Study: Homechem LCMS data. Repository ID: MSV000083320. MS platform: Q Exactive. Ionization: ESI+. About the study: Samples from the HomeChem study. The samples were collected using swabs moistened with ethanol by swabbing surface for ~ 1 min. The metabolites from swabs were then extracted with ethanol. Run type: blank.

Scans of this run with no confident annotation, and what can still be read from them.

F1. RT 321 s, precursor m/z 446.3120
79.0546; 0.095 <C6H7+>
81.0702; 0.344 <C6H9+>
83.0495; 0.157 <C5H7O+>
85.0651; 0.366 <C5H9O+>
93.0701; 0.269 <C7H9+>
95.0493; 0.094 <C6H7O+>
95.0857; 0.212 <C7H11+>
97.0650; 0.108 <C6H9O+>
99.0443; 0.193 <C5H7O2+>
101.0599; 0.696 <C5H9O2+>
105.0703; 0.137 <C8H9+>
107.0857; 0.308 <C8H11+>
109.0650; 0.147 <C7H9O+>
109.1014; 0.155 <C8H13+>
113.0598; 0.155 <C6H9O2+>
119.0858; 0.152 <C9H11+>
121.1014; 0.152
123.0806; 0.114
125.0963; 0.155
131.0856; 0.093 <C10H11+>
133.1013; 0.194
135.1171; 0.191 <C10H15+>
147.1174; 0.089
149.1328; 0.301 <C11H17+>
151.1120; 0.314 <C10H15O+>
159.1171; 0.579 <C12H15+>
177.1277; 0.294 <C12H17O+>
195.1382; 1.000 <C12H19O2+>
Tentative composition C23H44NO7+.

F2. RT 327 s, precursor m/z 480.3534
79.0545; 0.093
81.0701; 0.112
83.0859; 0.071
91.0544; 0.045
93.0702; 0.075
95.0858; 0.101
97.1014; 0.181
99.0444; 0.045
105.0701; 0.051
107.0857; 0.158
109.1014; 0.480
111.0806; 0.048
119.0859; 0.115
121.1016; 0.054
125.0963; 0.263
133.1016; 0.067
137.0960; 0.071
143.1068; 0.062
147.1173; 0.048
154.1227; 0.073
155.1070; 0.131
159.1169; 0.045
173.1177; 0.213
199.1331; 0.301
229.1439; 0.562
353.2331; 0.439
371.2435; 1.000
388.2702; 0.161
Small ions: 173.1177 C9H17O3+, 155.1070 C9H15O2+, 154.1227 C9H16NO+, 143.1068 C8H15O2+, 119.0859 C9H11+, 109.1014 C8H13+, 107.0857 C8H11+, 105.0701 C8H9+, 97.1014 C7H13+, 95.0858 C7H11+, 93.0702 C7H9+, 83.0859 C6H11+, 81.0701 C6H9+, 79.0545 C6H7+. Candidate ion formulas, none certain: C24H50NO8+ 0.23. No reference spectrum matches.

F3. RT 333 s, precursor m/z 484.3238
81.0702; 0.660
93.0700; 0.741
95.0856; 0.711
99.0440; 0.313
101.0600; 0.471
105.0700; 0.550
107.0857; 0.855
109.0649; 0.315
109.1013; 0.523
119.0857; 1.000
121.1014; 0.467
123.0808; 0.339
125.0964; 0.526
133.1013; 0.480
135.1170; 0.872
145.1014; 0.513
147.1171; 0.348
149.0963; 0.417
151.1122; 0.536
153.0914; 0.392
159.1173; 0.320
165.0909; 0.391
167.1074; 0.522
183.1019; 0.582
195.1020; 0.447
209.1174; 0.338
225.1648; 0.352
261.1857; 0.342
Small ions: 167.1074 C10H15O2+, 159.1173 C12H15+, 151.1122 C10H15O+, 135.1170 C10H15+, 119.0857 C9H11+, 109.1013 C8H13+, 109.0649 C7H9O+, 107.0857 C8H11+, 105.0700 C8H9+, 101.0600 C5H9O2+, 99.0440 C5H7O2+, 95.0856 C7H11+, 93.0700 C7H9+, 81.0702 C6H9+. No formula scored well. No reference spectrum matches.

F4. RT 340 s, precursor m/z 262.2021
79.0546; 0.041 <C6H7+>
81.0703; 0.042 <C6H9+>
83.0859; 0.102 <C6H11+>
93.0700; 0.070 <C7H9+>
97.1014; 0.458 <C7H13+>
107.0857; 0.288 <C8H11+>
109.1014; 0.022
111.0806; 0.029
125.0963; 0.752
135.0807; 0.238
143.1068; 0.033
153.0913; 0.245
164.1076; 0.025
171.1021; 0.060
171.1383; 0.102 <C10H19O2+ loss of C3H9NO2>
175.0286; 0.022
199.1327; 0.039
217.1439; 1.000 <C11H21O4+ loss of C2H7N>
244.2141; 0.023
245.1753; 0.090 <C13H25O4+ loss of NH3>
[M+NH4]+ of C13H24O4, probably Diethyl azelate, CCOC(=O)CCCCCCCC(=O)OCC. Class: Fatty Acyls.
Ranked candidates for C13H24O4 [M+NH4]+: 0.76 Diethyl azelate, CCOC(=O)CCCCCCCC(=O)OCC; 0.24 something else

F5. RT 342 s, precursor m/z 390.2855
81.0700; 0.055 <C6H9+>
83.0858; 0.029
85.0650; 0.027
91.0543; 0.074 <C7H7+>
93.0700; 0.613 <C7H9+>
95.0493; 0.048 <C6H7O+>
95.0856; 1.000 <C7H11+>
97.0647; 0.030
97.1012; 0.047 <C7H13+>
99.0805; 0.030
105.0701; 0.024
107.0857; 0.056 <C8H11+>
109.1013; 0.069 <C8H13+>
110.0965; 0.091
111.0806; 0.203 <C7H11O+>
121.1014; 0.041
123.0806; 0.026
125.0961; 0.074
133.1011; 0.039
135.0804; 0.030
139.1118; 0.179 <C9H15O+>
153.0910; 0.040
165.0911; 0.062 <C10H13O2+>
171.1017; 0.024
187.1329; 0.046 <C10H19O3+>
189.1120; 0.032
263.2000; 0.027
291.1954; 0.141 <C18H27O3+ loss of C2H13NO3>
Likely formula C20H36O6 ([M+NH4]+, ion C20H40NO6+).

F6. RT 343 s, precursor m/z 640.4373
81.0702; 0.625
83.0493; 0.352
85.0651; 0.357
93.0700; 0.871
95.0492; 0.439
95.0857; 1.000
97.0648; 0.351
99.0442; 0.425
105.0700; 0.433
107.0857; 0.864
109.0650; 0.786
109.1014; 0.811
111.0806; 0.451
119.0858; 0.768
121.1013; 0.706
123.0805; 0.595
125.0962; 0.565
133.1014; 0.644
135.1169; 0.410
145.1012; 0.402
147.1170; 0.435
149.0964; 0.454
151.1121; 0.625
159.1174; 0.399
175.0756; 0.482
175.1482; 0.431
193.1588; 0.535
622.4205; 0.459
Small ions: 159.1174 C12H15+, 151.1121 C10H15O+, 135.1169 C10H15+, 119.0858 C9H11+, 111.0806 C7H11O+, 109.1014 C8H13+, 109.0650 C7H9O+, 107.0857 C8H11+, 105.0700 C8H9+, 99.0442 C5H7O2+, 97.0648 C6H9O+, 95.0857 C7H11+, 95.0492 C6H7O+, 93.0700 C7H9+, 85.0651 C5H9O+, 83.0493 C5H7O+, 81.0702 C6H9+. Candidate ion formulas, none certain: C42H58NO4+ 0.42. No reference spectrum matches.

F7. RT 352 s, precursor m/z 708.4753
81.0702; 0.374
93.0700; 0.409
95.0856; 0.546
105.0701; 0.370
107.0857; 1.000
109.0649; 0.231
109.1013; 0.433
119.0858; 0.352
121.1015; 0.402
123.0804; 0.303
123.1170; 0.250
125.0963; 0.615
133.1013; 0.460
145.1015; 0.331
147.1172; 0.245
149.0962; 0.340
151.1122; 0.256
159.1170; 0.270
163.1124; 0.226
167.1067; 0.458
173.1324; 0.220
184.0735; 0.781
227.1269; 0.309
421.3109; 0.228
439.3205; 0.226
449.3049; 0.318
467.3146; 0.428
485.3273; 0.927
Small ions: 173.1324 C13H17+, 163.1124 C11H15O+, 159.1170 C12H15+, 151.1122 C10H15O+, 123.1170 C9H15+, 119.0858 C9H11+, 109.1013 C8H13+, 109.0649 C7H9O+, 107.0857 C8H11+, 105.0701 C8H9+, 95.0856 C7H11+, 93.0700 C7H9+, 81.0702 C6H9+. No formula scored well. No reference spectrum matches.

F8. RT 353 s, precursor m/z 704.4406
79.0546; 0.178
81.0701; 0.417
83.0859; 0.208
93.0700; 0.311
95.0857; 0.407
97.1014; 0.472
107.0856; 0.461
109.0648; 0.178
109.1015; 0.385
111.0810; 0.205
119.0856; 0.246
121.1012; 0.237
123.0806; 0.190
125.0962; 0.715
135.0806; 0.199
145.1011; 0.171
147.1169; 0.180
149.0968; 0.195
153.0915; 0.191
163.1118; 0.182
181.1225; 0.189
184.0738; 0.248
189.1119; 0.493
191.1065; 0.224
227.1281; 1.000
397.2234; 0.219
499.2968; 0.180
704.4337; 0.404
Small ions: 153.0915 C9H13O2+, 119.0856 C9H11+, 111.0810 C7H11O+, 109.1015 C8H13+, 109.0648 C7H9O+, 107.0856 C8H11+, 97.1014 C7H13+, 95.0857 C7H11+, 93.0700 C7H9+, 83.0859 C6H11+, 81.0701 C6H9+, 79.0546 C6H7+. Candidate ion formulas, none certain: C39H62NO10+ 0.15. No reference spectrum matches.

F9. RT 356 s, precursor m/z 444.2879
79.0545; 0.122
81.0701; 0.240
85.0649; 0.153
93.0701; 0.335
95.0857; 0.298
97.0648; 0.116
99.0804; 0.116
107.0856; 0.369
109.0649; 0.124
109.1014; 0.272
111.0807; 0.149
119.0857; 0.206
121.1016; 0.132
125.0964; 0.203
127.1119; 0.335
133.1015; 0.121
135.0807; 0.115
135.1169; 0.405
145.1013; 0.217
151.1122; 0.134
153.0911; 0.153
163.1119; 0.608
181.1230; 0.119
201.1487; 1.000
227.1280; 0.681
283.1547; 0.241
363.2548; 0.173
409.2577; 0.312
Small ions: 163.1119 C11H15O+, 151.1122 C10H15O+, 135.1169 C10H15+, 127.1119 C8H15O+, 119.0857 C9H11+, 111.0807 C7H11O+, 109.1014 C8H13+, 109.0649 C7H9O+, 107.0856 C8H11+, 99.0804 C6H11O+, 97.0648 C6H9O+, 95.0857 C7H11+, 93.0701 C7H9+, 85.0649 C5H9O+, 81.0701 C6H9+, 79.0545 C6H7+. Candidate ion formulas, none certain: C23H43NO5P+ 0.25. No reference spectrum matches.

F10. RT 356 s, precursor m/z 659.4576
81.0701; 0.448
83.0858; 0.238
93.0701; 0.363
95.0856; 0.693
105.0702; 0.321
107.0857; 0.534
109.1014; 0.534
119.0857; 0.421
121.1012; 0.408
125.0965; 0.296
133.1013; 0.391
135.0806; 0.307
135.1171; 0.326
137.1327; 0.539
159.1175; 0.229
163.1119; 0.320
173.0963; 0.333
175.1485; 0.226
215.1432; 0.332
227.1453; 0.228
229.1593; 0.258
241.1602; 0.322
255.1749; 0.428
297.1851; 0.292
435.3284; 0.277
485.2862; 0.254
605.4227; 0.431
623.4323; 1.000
Small ions: 163.1119 C11H15O+, 159.1175 C12H15+, 137.1327 C10H17+, 135.1171 C10H15+, 119.0857 C9H11+, 109.1014 C8H13+, 107.0857 C8H11+, 105.0702 C8H9+, 95.0856 C7H11+, 93.0701 C7H9+, 83.0858 C6H11+, 81.0701 C6H9+. No formula scored well. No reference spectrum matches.

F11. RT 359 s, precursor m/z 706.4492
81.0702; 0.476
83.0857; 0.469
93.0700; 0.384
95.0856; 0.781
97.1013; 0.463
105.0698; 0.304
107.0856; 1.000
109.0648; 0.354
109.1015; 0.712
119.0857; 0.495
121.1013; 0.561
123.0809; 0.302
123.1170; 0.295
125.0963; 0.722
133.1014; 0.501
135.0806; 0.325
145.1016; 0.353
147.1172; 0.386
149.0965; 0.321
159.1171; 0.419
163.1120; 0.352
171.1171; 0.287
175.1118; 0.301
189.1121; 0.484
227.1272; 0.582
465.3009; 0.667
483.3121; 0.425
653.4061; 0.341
Small ions: 171.1171 C13H15+, 163.1120 C11H15O+, 159.1171 C12H15+, 123.1170 C9H15+, 119.0857 C9H11+, 109.1015 C8H13+, 109.0648 C7H9O+, 107.0856 C8H11+, 105.0698 C8H9+, 97.1013 C7H13+, 95.0856 C7H11+, 93.0700 C7H9+, 83.0857 C6H11+, 81.0702 C6H9+. Candidate ion formulas, none certain: C46H60NO5+ 0.13. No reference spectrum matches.

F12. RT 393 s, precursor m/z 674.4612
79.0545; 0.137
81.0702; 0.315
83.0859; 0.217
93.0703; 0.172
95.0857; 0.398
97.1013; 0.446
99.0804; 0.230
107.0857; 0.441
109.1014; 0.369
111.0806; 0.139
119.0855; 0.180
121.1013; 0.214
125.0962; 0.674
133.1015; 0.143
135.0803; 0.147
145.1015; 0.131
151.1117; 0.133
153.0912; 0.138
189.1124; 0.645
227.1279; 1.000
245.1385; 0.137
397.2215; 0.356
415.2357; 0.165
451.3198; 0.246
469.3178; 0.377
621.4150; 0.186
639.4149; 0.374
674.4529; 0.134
Small ions: 119.0855 C9H11+, 111.0806 C7H11O+, 109.1014 C8H13+, 107.0857 C8H11+, 99.0804 C6H11O+, 97.1013 C7H13+, 95.0857 C7H11+, 93.0703 C7H9+, 83.0859 C6H11+, 81.0702 C6H9+, 79.0545 C6H7+. Candidate ion formulas, none certain: C39H64NO8+ 0.19. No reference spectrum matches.

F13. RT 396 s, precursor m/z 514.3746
79.0544; 0.101 <C6H7+>
81.0702; 0.240 <C6H9+>
89.0599; 0.095
93.0701; 0.214 <C7H9+>
95.0493; 0.099 <C6H7O+>
95.0856; 0.233 <C7H11+>
97.1013; 0.073 <C7H13+>
105.0701; 0.073 <C8H9+>
107.0857; 0.167 <C8H11+>
109.1012; 0.187 <C8H13+>
119.0857; 0.126 <C9H11+>
121.1014; 0.218
123.0805; 0.078
125.0962; 0.113
133.1016; 0.128
135.1171; 0.118 <C10H15+>
137.0963; 0.101 <C9H13O+>
145.1007; 0.080
147.1172; 0.082
149.0964; 0.105
149.1327; 0.077 <C11H17+>
151.1120; 0.183 <C10H15O+>
163.1121; 0.099 <C11H15O+>
167.1074; 0.104 <C10H15O2+>
209.1173; 0.196 <C12H17O3+>
277.2166; 0.813 <C18H29O2+>
295.2271; 1.000 <C18H31O3+>
479.3389; 0.186 <C28H47O6+ loss of H2O + NH3>
Tentative composition C28H52NO7+.

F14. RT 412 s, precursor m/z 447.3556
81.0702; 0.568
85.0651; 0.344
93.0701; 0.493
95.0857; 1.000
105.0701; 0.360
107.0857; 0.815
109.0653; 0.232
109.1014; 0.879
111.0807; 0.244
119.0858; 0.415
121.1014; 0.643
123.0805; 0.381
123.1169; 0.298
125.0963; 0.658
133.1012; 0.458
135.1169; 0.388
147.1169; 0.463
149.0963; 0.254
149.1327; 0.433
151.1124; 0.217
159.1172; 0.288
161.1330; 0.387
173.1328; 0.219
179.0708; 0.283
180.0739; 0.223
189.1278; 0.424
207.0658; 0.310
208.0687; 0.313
Small ions: 173.1328 C13H17+, 161.1330 C12H17+, 159.1172 C12H15+, 151.1124 C10H15O+, 149.1327 C11H17+, 135.1169 C10H15+, 123.1169 C9H15+, 119.0858 C9H11+, 111.0807 C7H11O+, 109.1014 C8H13+, 109.0653 C7H9O+, 107.0857 C8H11+, 105.0701 C8H9+, 95.0857 C7H11+, 93.0701 C7H9+, 85.0651 C5H9O+, 81.0702 C6H9+. Candidate ion formulas, none certain: C22H47N4O5+ 0.18. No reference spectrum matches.

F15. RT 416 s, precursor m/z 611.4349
81.0700; 0.552 <C6H9+>
83.0857; 0.311 <C6H11+>
93.0700; 0.435 <C7H9+>
95.0857; 1.000 <C7H11+>
105.0700; 0.324 <C8H9+>
107.0858; 0.777 <C8H11+>
109.1014; 0.578 <C8H13+>
119.0854; 0.386 <C9H11+>
121.0651; 0.283 <C8H9O+>
121.1013; 0.576
123.1170; 0.313 <C9H15+>
133.1012; 0.451
135.0803; 0.410
135.1170; 0.292 <C10H15+>
137.1327; 0.527 <C10H17+>
145.1014; 0.420
147.1170; 0.391
159.1168; 0.303 <C12H15+>
173.0965; 0.304 <C12H13O+>
173.1328; 0.359 <C13H17+>
199.1482; 0.342 <C15H19+>
213.1643; 0.277 <C16H21+>
215.1433; 0.432 <C15H19O+>
229.1590; 0.582 <C16H21O+>
241.1586; 0.338 <C17H21O+>
419.3318; 0.347 <C30H43O+>
437.3435; 0.395 <C30H45O2+>
593.4174; 0.337
Tentative composition C38H59O6+. This scan alone may not settle the call.

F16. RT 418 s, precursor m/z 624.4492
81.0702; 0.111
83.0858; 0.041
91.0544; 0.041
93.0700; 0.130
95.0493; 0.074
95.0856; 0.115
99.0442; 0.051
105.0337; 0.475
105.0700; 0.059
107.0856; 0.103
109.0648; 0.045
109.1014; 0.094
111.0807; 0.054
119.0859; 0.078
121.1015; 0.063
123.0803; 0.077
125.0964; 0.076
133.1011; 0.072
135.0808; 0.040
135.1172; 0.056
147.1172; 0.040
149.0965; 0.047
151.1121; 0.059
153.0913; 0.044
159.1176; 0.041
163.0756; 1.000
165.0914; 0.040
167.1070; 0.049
Candidate ion formulas, none certain: C35H62NO8+ 0.74. Under C35H62NO8+: fragments: 167.1070 C10H15O2+, 163.0756 C10H11O2+, 159.1176 C12H15+, 153.0913 C9H13O2+, 151.1121 C10H15O+, 135.1172 C10H15+, 119.0859 C9H11+, 111.0807 C7H11O+, 109.1014 C8H13+, 109.0648 C7H9O+, 107.0856 C8H11+, 105.0700 C8H9+, 105.0337 C7H5O+, 99.0442 C5H7O2+, 95.0856 C7H11+, 95.0493 C6H7O+, 93.0700 C7H9+, 91.0544 C7H7+, 83.0858 C6H11+, 81.0702 C6H9+. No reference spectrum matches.

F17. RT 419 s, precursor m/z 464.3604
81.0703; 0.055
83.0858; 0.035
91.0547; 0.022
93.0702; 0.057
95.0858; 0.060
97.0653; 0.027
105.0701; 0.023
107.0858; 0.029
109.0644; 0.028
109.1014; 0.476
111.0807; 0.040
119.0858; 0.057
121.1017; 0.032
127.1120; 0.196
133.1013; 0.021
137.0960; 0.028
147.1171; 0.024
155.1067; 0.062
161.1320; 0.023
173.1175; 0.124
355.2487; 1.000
Tentative composition C24H50NO7+. This scan alone may not settle the call. Much of the strong signal is not assigned to this ion.

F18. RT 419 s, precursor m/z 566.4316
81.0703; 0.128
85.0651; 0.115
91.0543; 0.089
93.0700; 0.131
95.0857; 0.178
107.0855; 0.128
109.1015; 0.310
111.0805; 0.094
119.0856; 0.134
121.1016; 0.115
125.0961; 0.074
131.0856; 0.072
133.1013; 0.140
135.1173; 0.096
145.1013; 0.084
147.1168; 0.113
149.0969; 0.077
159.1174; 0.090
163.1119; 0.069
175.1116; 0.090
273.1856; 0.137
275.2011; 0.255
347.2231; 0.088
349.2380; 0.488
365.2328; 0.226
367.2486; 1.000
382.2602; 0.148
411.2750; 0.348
Small ions: 163.1119 C11H15O+, 159.1174 C12H15+, 135.1173 C10H15+, 131.0856 C10H11+, 119.0856 C9H11+, 111.0805 C7H11O+, 109.1015 C8H13+, 107.0855 C8H11+, 95.0857 C7H11+, 93.0700 C7H9+, 91.0543 C7H7+, 85.0651 C5H9O+, 81.0703 C6H9+. No formula scored well. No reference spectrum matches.

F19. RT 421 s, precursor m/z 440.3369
79.0545; 0.044 <C6H7+>
81.0702; 0.184 <C6H9+>
83.0494; 0.028
83.0858; 0.064 <C6H11+>
85.0650; 0.034
91.0544; 0.259 <C7H7+>
93.0701; 1.000 <C7H9+>
95.0495; 0.137 <C6H7O+>
95.0857; 0.136 <C7H11+>
105.0701; 0.043 <C8H9+>
107.0862; 0.072 <C8H11+>
109.0649; 0.040
109.1015; 0.106 <C8H13+>
111.0808; 0.190 <C7H11O+>
119.0859; 0.058 <C9H11+>
121.1010; 0.052
123.1171; 0.057 <C9H15+>
125.0963; 0.037
133.1015; 0.061
135.1171; 0.106 <C10H15+>
147.1170; 0.031
149.1326; 0.045 <C11H17+>
159.1172; 0.030
161.1331; 0.026
169.1227; 0.076 <C10H17O2+>
173.1324; 0.033
279.2327; 0.211 <C18H31O2+>
440.3342; 0.028 <precursor>
Tentative composition C25H46NO5+.
